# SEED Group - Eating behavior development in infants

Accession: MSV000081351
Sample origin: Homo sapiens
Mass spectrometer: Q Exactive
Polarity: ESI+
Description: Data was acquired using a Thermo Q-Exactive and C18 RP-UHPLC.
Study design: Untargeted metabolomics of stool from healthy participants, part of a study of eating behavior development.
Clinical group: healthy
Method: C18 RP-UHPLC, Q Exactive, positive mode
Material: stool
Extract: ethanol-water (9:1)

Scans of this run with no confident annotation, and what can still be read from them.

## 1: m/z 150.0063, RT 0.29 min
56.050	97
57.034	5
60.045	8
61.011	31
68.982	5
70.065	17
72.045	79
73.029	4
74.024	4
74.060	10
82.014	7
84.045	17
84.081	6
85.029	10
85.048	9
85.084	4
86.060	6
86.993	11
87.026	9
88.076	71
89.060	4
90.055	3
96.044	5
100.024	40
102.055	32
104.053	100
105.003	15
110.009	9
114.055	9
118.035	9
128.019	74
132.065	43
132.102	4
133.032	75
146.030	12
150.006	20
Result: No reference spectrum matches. Formula: undetermined. Small ions: 85.029 C4H5O2+.

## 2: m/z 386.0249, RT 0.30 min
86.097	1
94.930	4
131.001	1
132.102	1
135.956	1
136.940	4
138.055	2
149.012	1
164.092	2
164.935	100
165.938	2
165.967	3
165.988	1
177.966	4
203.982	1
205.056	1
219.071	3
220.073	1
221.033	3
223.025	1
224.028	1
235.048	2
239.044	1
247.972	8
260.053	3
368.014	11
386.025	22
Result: Reads as inorganic or metal-containing ion. Confidence 0.80.

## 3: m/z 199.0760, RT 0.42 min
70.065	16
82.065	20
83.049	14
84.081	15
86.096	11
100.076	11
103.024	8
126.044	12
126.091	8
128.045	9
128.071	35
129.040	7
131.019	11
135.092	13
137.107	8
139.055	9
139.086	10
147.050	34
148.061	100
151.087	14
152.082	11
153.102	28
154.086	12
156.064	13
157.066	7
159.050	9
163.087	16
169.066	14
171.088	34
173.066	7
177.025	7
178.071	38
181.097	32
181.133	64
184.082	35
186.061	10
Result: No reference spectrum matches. Formula: undetermined. Losses from the precursor: CH2O to 169.066. Small ions: 151.087 C8H11N2O+, 137.107 C8H13N2+, 135.092 C8H11N2+, 84.081 C5H10N+, 82.065 C5H8N+, 70.065 C4H8N+. Commonly read as 70.065 (proline immonium), though other structures fit.
